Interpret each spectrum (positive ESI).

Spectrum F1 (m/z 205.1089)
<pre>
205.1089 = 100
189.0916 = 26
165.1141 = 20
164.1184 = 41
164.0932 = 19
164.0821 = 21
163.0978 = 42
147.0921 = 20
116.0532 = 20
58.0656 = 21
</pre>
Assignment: Mass differences fit C2H2O to 163.0978. Fragments with one fitting formula: 165.1141 C8H13N4+, 164.0932 C7H10N5+, 163.0978 C8H11N4+, 147.0921 C9H11N2+, 58.0656 C3H8N+. No formula scored well. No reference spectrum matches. RT 7.6 min.

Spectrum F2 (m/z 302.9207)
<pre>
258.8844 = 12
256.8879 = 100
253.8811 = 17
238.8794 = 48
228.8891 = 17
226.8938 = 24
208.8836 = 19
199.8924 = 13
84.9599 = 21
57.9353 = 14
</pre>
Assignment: Reads as inorganic or metal-containing ion. Confidence 0.80. RT 7.8 min.

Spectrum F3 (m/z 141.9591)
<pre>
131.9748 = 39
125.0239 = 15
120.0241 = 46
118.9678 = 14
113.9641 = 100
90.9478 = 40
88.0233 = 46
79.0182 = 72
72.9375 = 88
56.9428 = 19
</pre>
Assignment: Reads as inorganic or metal-containing ion. Confidence 0.80. RT 9.0 min.

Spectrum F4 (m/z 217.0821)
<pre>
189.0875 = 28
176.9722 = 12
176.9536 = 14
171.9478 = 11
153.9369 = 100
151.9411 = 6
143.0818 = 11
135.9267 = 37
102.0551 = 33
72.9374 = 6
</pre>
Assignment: Ion formula probably C8H13N2O5+. The call may need more than this one scan. Much of the strong signal is not assigned to this ion. RT 7.8 min.

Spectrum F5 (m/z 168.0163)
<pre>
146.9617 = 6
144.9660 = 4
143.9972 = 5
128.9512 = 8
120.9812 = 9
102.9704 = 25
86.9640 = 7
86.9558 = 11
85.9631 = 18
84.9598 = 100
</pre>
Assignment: Reads as inorganic or metal-containing ion. Confidence 0.80. RT 7.9 min.

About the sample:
Species: Mus musculus
Acquired on: Q Exactive
Sample: material: blood plasma; time: 10 weeks
Data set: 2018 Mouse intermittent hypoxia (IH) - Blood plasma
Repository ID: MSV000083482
